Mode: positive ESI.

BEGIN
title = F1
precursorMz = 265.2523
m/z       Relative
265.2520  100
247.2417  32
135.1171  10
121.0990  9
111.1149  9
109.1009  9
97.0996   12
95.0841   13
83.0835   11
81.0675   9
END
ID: Ion formula C18H33O+; adduct and structure open. A better scan would help confirm this. Retention time: 6.4 min.

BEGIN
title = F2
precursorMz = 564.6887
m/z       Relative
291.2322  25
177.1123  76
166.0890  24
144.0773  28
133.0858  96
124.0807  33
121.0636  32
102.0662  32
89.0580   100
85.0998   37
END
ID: Low-mass fragments fit 133.0858 C6H13O3+, 102.0662 C3H8N3O+. No formula scored well. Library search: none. Retention time: 6.1 min.

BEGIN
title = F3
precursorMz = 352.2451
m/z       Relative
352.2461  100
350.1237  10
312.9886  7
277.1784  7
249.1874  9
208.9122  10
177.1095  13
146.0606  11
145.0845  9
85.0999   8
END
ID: Ion formula C18H35NNaO4+; adduct and structure open. This ion alone may not settle the call. Retention time: 6.0 min.

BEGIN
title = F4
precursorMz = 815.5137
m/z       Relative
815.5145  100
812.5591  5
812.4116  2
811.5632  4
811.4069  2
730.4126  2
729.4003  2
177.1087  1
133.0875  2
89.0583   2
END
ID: Best ion formula, uncertain: C41H76NaO14+. This ion alone may not settle the call. Retention time: 6.3 min.

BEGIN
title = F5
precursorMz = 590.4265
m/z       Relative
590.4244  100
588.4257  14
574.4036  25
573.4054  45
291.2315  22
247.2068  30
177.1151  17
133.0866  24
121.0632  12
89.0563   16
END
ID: Best ion formula, uncertain: C31H60NO9+. Retention time: 6.4 min.

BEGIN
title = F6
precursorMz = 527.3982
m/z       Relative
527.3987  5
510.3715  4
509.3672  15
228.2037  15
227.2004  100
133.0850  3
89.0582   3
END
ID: Tentative formulas, best first: C28H55N4O3S+ (53% of fragment height). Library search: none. Retention time: 6.3 min.

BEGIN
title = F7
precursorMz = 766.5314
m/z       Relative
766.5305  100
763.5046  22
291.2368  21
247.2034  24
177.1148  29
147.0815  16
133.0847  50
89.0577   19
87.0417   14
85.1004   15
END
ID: Best ion formula, uncertain: C39H76NO13+. Retention time: 6.3 min.

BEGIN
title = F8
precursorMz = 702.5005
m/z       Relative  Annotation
702.5009  43        C34H72NO13+ precursor
685.4756  6
228.2037  15
227.2004  100       C14H27O2+
133.0847  6         C6H13O3+
89.0581   6
END
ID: Likely formula C34H68O13 ([M+NH4]+, ion C34H72NO13+). A better scan would help confirm this. (p = 0.86). Retention time: 6.2 min.
Structure candidates for C34H68O13 [M+NH4]+, most likely first: CCCCCCCCCCCC(=O)OCCOCCOCCOCCOCCOCCOCCOCCOCCOCCOCCO: 0.36; none of these: 0.64

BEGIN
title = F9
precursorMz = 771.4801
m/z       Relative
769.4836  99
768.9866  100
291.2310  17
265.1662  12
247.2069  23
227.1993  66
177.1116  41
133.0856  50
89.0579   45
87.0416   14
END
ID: Low-mass fragments fit 133.0856 C6H13O3+. No formula scored well. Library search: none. Retention time: 6.2 min.

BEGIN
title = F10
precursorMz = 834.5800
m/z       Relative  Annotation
834.5812  45        C40H84NO16+ precursor
833.0494  3
832.5486  3
228.2046  16
227.2010  100       C14H27O2+
177.1112  4
133.0849  10        C6H13O3+
89.0581   7
END
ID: [M+NH4]+ of C40H80O16; probably CCCCCCCCCCCC(=O)OCCOCCOCCOCCOCCOCCOCCOCCOCCOCCOCCOCCOCCOCCO or a near isomer. Class: Fatty Acyls. (p = 0.76). Retention time: 6.2 min.
Structure candidates for C40H80O16 [M+NH4]+, most likely first: CCCCCCCCCCCC(=O)OCCOCCOCCOCCOCCOCCOCCOCCOCCOCCOCCOCCOCCOCCO: 0.76; none of these: 0.24

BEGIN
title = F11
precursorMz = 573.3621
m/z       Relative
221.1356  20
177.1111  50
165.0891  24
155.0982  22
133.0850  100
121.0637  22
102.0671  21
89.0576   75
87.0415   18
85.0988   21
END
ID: No formula scored well. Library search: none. Retention time: 6.1 min.

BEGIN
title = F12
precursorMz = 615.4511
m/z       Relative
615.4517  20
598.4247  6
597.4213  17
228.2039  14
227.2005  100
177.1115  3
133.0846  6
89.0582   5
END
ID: Tentative formulas, best first: C32H63N4O5S+ (65% of fragment height). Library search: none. Retention time: 6.2 min.

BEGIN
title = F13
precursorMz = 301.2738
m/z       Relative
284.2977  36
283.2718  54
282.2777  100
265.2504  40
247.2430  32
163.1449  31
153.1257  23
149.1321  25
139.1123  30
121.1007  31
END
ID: Ion formula C18H37O3+; adduct and structure open. Some main peaks are unassigned, so the spectrum may be mixed. Retention time: 6.4 min.

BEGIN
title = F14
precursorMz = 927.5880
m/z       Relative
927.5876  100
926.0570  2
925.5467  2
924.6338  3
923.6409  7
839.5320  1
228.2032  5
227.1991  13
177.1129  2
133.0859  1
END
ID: Best ion formula, uncertain: C44H88NaO18+. A better scan would help confirm this. Retention time: 6.2 min.

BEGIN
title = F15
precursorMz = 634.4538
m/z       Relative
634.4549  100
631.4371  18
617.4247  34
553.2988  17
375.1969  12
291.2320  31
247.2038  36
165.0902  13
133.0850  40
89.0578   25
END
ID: Ion formula C33H64NO10+; adduct and structure open. A better scan would help confirm this. Retention time: 6.4 min.

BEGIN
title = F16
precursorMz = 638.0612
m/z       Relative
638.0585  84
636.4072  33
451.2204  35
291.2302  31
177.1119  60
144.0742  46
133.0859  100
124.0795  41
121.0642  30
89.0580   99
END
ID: Low-mass fragments fit 133.0859 C6H13O3+, 121.0642 C8H9O+. No formula scored well. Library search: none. Retention time: 6.1 min.

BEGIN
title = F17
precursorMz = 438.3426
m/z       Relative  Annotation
421.3147  12        C22H45O7+
228.2045  14
227.2006  100       C14H27O2+
END
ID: [M+NH4]+ of C22H44O7; probably CCCCCCCCCCCC(=O)OCCOCCOCCOCCOCCO or a near isomer. (p = 0.75). Retention time: 6.3 min.
Structure candidates for C22H44O7 [M+NH4]+, most likely first: CCCCCCCCCCCC(=O)OCCOCCOCCOCCOCCO: 0.75; none of these: 0.25

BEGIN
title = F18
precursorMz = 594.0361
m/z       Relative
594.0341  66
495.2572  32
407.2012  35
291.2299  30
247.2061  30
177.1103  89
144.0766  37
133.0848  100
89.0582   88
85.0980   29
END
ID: Low-mass fragments fit 144.0766 C5H10N3O2+. No formula scored well. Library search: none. Retention time: 6.1 min.

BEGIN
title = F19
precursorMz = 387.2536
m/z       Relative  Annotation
385.3531  16
385.1815  28
369.2434  22
201.1664  14
195.1391  17
191.1070  63        C12H15O2+
189.0886  24
177.0912  100       C11H13O2+
159.1182  13
137.0586  57        C8H9O2+
END
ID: Best ion formula, uncertain: C24H35O4+. (p = 0.56). Retention time: 6.1 min.

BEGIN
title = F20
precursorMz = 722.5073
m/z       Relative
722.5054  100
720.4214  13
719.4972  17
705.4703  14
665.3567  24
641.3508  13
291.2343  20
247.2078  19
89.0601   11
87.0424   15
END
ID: Best ion formula, uncertain: C37H72NO12+. A better scan would help confirm this. Retention time: 6.3 min.

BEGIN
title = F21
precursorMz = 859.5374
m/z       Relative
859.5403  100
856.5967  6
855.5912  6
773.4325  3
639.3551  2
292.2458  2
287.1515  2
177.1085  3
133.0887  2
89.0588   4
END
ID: Best ion formula, uncertain: C43H80NaO15+. A better scan would help confirm this. Retention time: 6.3 min.

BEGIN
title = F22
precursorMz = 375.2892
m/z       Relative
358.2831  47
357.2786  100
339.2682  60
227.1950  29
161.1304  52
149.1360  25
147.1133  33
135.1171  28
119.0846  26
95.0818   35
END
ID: Ion formula C24H39O3+; adduct and structure open. Retention time: 6.4 min.

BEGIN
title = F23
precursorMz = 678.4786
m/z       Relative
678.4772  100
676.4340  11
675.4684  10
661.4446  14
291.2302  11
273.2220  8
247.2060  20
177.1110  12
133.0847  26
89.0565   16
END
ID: Likely formula C35H64O11 ([M+NH4]+, ion C35H68NO11+). Retention time: 6.3 min.

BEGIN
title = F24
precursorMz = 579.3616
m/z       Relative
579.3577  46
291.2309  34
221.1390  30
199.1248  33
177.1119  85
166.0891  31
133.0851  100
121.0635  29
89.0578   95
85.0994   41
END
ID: No formula scored well. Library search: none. Retention time: 6.1 min.

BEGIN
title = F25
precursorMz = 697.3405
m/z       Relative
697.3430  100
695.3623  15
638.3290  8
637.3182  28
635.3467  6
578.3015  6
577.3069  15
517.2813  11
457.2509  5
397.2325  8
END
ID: Best ion formula, uncertain: C33H54NaO14+. A better scan would help confirm this. Retention time: 6.0 min.

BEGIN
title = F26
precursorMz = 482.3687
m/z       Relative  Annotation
482.3681  7         C24H52NO8+ precursor
465.3428  14        C24H49O8+
228.2036  18
227.2003  100       C14H27O2+
END
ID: [M+NH4]+ of C24H48O8; probably CCCCCCCCCCCC(=O)OCCOCCOCCOCCOCCOCCO or a near isomer. Class: Fatty Acyls. (p = 0.77). Retention time: 6.3 min.
Structure candidates for C24H48O8 [M+NH4]+, most likely first: CCCCCCCCCCCC(=O)OCCOCCOCCOCCOCCOCCO: 0.77; none of these: 0.23

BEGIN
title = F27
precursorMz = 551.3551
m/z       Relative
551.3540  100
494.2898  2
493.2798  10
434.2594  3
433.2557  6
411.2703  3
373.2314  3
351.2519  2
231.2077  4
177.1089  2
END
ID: Best ion formula, uncertain: C29H52NaO8+. This ion alone may not settle the call. Retention time: 6.4 min.

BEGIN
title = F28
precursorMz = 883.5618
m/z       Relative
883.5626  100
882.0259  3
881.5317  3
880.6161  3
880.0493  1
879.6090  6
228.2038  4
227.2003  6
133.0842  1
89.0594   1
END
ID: Tentatively CCCCCCCCCCCC(=O)OCCOCCOCCOCCOCCOCCOCCOCCOCCOCCOCCOCCOCCOCCOCCO or a related isomer (C42H84O17, [M+Na]+). Retention time: 6.2 min.

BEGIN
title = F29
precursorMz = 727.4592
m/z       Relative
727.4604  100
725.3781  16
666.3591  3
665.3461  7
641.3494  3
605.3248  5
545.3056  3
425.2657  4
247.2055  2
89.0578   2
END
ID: Best ion formula, uncertain: C37H68NaO12+. This ion alone may not settle the call. Retention time: 6.3 min.

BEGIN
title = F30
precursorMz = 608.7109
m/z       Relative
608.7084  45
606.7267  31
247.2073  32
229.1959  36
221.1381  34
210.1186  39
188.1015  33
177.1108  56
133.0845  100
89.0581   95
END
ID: No formula scored well. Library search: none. Retention time: 6.1 min.

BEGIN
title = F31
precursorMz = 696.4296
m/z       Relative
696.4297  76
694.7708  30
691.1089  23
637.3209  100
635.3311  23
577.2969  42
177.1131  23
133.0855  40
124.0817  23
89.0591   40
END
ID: Low-mass fragments fit 133.0855 C6H13O3+, 89.0591 C4H9O2+. No formula scored well. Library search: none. Retention time: 6.1 min.

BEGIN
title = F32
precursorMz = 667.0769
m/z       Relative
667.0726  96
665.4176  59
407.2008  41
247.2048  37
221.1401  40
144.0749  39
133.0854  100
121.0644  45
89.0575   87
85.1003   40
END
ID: Low-mass fragments fit 133.0854 C6H13O3+, 121.0644 C8H9O+. No formula scored well. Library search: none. Retention time: 6.1 min.

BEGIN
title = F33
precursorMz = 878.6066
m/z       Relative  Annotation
878.6055  45        C42H88NO17+ precursor
228.2039  16
227.2004  100       C14H27O2+
177.1105  4
133.0850  10        C6H13O3+
89.0583   10
END
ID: [M+NH4]+ of C42H84O17; probably CCCCCCCCCCCC(=O)OCCOCCOCCOCCOCCOCCOCCOCCOCCOCCOCCOCCOCCOCCOCCO or a near isomer. Class: Fatty Acyls. (p = 0.76). Retention time: 6.2 min.
Structure candidates for C42H84O17 [M+NH4]+, most likely first: CCCCCCCCCCCC(=O)OCCOCCOCCOCCOCCOCCOCCOCCOCCOCCOCCOCCOCCOCCOCCO: 0.76; none of these: 0.24

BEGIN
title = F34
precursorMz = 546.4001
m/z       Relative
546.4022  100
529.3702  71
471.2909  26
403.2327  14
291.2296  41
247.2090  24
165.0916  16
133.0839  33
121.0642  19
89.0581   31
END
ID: Ion formula C29H56NO8+; adduct and structure open. A better scan would help confirm this. Retention time: 6.4 min.

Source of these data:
Organism: Homo sapiens
Mass spectrometer: maXis impact HD
Study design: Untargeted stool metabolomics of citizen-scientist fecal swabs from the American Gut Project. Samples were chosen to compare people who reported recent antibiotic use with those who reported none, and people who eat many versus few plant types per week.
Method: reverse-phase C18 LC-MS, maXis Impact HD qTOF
Extract: 90% ethanol-water
Material: stool (fecal swab)
Project: American Gut Phase 1 - Metabolomics
Accession: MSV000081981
